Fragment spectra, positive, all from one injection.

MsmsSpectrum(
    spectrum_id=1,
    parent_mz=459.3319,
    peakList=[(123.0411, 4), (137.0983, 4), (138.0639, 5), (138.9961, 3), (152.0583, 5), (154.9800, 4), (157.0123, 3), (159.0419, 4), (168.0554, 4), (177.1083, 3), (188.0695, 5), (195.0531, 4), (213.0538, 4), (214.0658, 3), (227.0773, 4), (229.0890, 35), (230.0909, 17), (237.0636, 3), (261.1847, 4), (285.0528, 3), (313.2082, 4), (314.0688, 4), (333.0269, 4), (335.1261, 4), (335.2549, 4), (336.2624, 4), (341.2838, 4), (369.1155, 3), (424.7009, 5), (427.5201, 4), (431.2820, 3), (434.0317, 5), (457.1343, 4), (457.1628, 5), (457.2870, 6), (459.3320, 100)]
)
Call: Low-mass fragments fit 168.0554 C10H6N3+. Observed at 7.8 min.

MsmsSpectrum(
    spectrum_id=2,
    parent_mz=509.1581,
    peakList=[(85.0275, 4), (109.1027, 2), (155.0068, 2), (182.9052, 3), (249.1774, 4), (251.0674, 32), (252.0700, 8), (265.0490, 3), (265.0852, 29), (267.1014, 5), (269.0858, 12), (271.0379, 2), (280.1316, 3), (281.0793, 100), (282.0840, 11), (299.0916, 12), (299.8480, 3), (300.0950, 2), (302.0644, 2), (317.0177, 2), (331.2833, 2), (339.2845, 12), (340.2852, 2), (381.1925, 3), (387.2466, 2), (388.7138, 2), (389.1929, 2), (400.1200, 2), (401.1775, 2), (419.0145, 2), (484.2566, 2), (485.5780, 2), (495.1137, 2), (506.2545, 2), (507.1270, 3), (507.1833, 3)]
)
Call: Reads as metal adduct ion. Observed at 7.8 min.

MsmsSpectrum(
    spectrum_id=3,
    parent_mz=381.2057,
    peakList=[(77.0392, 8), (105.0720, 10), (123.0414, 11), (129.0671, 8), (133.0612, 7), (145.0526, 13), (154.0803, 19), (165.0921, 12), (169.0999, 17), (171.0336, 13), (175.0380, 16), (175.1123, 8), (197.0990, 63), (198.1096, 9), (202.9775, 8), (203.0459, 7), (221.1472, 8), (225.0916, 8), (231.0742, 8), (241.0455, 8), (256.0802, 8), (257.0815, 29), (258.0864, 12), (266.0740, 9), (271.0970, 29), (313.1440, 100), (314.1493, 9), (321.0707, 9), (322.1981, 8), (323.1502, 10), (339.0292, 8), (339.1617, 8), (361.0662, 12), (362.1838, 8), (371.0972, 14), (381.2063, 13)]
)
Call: Tentative composition C24H29O4+. This scan alone may not settle the call. Observed at 7.8 min.

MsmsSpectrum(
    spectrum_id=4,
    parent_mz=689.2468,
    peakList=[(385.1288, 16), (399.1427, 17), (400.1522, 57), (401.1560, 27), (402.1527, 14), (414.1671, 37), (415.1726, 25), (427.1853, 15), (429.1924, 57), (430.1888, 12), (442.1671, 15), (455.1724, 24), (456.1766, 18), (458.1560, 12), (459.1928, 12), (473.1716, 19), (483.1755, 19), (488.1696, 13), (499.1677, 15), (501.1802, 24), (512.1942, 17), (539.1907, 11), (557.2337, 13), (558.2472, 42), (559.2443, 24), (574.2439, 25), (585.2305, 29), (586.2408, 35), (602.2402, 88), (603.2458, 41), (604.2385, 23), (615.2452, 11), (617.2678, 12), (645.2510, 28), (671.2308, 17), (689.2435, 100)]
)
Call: Neutral losses: C2H2O3 to 615.2452. Observed at 7.8 min.

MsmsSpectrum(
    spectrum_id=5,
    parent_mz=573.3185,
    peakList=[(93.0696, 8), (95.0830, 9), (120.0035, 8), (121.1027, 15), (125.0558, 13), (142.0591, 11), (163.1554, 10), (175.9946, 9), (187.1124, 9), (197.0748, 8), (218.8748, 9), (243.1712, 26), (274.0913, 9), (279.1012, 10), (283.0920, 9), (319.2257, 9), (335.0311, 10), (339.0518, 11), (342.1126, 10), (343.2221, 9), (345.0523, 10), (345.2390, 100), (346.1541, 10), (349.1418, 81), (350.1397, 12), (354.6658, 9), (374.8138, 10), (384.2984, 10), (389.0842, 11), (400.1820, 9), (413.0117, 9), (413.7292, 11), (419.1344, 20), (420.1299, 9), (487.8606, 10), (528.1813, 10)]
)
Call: Low-mass fragments fit 163.1554 C6H19N4O+, 93.0696 C7H9+. Observed at 7.8 min.

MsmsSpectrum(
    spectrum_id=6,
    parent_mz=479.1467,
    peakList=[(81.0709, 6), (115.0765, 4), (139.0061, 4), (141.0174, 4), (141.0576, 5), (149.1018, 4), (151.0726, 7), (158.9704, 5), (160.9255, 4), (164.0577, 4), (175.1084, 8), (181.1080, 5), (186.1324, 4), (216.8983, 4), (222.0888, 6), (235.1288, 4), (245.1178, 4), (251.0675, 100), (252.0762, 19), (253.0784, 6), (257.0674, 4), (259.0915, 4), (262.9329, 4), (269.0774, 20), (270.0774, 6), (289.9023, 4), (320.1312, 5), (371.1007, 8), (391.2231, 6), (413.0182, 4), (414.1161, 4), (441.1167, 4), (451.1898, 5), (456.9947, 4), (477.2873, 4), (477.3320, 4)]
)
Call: Tentative composition C28H24NaO6+. Observed at 7.9 min.
Annotated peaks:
269.0774 = C14H14NaO4+
252.0762 = C14H13NaO3+•
251.0675 = C14H12NaO3+
245.1178 = C15H17O3+
151.0726 = C7H12NaO2+

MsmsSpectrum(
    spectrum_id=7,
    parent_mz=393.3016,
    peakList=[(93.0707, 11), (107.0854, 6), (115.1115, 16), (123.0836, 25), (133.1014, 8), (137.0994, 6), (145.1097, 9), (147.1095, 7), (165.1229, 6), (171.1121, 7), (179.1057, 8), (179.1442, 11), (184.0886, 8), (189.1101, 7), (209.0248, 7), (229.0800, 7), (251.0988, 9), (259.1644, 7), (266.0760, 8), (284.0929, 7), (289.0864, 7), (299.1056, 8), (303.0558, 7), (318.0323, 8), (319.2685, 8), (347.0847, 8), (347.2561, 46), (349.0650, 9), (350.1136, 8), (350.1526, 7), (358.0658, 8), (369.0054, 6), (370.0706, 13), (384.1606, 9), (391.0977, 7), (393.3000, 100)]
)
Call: Tentative composition C24H41O4+. This scan alone may not settle the call. Observed at 7.9 min.

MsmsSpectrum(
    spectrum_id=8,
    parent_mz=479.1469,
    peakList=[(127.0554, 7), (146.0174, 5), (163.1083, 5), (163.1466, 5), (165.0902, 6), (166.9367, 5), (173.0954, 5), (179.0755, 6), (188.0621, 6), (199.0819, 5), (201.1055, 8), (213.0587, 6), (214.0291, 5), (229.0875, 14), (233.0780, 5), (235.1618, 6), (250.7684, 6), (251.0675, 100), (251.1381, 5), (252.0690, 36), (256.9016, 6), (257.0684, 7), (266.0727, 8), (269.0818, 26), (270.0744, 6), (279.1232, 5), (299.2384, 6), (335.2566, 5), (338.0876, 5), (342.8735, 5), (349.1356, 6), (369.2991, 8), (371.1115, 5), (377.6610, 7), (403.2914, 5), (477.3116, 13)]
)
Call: Tentative composition C28H24NaO6+. This scan alone may not settle the call. Observed at 7.9 min.
Annotated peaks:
251.0675 = C14H12NaO3+
233.0780 = C11H14NaO4+
173.0954 = C12H13O+
165.0902 = C10H13O2+

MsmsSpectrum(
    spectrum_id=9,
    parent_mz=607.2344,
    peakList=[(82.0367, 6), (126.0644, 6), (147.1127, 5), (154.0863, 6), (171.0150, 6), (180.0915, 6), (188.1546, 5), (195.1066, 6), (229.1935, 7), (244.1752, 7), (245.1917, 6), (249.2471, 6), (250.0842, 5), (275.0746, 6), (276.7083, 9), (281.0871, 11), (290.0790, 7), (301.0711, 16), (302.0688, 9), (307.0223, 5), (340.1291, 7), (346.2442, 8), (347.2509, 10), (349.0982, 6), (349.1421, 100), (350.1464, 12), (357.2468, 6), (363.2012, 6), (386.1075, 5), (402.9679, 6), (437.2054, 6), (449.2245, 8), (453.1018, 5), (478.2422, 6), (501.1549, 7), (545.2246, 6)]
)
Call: Low-mass fragments fit 154.0863 C8H12NO2+, 147.1127 C6H15N2O2+. Observed at 7.9 min.

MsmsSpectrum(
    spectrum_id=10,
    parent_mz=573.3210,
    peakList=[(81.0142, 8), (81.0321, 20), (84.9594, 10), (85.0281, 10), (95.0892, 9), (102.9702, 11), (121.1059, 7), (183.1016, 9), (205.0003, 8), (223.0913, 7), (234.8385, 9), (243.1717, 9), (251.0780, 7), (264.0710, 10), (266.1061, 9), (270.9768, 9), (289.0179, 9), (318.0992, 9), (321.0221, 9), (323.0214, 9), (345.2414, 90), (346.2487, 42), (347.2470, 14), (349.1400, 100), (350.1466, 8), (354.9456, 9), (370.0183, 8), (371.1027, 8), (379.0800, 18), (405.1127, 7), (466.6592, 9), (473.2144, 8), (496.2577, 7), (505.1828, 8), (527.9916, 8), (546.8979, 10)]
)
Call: Low-mass fragments fit 85.0281 C4H5O2+. Observed at 7.9 min.

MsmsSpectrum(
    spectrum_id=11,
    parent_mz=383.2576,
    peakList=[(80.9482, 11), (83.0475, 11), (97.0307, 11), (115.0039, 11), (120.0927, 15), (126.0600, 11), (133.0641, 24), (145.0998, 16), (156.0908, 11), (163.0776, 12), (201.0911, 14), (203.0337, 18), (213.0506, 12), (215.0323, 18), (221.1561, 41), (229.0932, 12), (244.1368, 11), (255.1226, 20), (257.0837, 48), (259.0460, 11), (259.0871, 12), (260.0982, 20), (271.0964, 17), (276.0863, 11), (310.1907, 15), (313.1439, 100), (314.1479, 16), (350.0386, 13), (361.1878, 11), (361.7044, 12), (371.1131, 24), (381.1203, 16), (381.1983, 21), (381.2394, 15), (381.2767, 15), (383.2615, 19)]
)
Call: Tentative composition C25H35O3+. This scan alone may not settle the call. Much of the strong signal is not assigned to this ion. Observed at 7.9 min.

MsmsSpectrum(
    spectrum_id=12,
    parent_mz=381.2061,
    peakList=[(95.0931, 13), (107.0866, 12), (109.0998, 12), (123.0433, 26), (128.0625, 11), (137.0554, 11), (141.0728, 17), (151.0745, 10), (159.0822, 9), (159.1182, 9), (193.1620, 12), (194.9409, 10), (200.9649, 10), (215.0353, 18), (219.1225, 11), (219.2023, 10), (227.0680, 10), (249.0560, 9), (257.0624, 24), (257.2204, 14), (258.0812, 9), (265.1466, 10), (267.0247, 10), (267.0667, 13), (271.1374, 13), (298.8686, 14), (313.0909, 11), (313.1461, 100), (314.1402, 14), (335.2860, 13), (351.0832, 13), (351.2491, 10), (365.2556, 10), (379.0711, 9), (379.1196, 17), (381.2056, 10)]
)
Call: Tentative composition C24H29O4+. Much of the strong signal is not assigned to this ion. Observed at 8.0 min.

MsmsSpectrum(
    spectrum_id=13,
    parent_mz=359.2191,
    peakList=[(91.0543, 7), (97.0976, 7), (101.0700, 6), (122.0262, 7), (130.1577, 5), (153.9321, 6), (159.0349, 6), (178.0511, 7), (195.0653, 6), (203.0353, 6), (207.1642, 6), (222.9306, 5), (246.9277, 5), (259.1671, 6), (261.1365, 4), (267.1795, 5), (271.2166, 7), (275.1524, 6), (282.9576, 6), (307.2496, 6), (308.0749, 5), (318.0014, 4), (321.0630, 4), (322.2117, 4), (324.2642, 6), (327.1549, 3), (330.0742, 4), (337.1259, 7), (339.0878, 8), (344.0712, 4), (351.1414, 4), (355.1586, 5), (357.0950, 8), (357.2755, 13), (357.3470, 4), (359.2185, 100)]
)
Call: Tentative composition C20H32NaO4+. This scan alone may not settle the call. Observed at 8.0 min.

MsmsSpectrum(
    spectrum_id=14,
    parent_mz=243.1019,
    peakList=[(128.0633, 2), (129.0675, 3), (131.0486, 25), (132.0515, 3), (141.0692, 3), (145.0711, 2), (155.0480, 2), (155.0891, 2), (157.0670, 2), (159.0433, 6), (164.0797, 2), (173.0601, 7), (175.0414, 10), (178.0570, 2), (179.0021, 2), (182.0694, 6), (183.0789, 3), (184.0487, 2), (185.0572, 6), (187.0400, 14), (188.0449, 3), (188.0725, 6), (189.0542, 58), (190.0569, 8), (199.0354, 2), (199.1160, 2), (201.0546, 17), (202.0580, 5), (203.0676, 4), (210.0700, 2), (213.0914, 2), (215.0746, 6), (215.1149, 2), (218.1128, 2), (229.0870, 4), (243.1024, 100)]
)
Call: The ion is C15H15O3+. This scan alone may not settle the call. Observed at 8.0 min.
Annotated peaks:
243.1024 = C15H15O3+ precursor
201.0546 = C12H9O3+
189.0542 = C11H9O3+
173.0601 = C11H9O2+
159.0433 = C10H7O2+
141.0692 = C11H9+
131.0486 = C9H7O+
Chance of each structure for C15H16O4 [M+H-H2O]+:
Auraptenol, C=C(C)C(O)Cc1c(OC)ccc2ccc(=O)oc12 (19%)
something else (81%)

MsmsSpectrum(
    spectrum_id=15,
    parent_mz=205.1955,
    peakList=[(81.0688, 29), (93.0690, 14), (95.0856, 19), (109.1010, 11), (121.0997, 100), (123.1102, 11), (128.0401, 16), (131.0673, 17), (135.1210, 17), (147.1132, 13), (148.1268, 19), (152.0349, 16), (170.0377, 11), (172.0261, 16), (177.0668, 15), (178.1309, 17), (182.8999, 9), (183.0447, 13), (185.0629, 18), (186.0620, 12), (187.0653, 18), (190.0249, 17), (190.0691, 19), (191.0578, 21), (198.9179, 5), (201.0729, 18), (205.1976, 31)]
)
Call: Tentative composition C15H25+. Much of the strong signal is not assigned to this ion. Observed at 8.0 min.

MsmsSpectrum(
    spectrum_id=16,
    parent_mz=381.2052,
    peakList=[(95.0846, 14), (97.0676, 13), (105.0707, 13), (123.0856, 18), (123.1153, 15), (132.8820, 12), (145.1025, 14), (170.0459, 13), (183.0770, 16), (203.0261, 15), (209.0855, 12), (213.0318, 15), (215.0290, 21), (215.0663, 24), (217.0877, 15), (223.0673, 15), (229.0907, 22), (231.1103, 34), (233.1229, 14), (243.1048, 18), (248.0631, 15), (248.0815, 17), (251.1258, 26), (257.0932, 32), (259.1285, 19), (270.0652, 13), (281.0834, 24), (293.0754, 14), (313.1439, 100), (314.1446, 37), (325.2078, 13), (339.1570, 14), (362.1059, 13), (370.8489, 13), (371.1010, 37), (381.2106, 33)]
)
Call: Tentative composition C22H30NaO4+. This scan alone may not settle the call. Much of the strong signal is not assigned to this ion. Observed at 8.0 min.

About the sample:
Organism: Citrus sinensis
Acquired on: maXis 4G
Preparation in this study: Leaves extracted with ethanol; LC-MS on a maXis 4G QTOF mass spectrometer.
Sample metadata: method: maXis 4G LC-MS; extract: ethanol; material: leaf
Dataset: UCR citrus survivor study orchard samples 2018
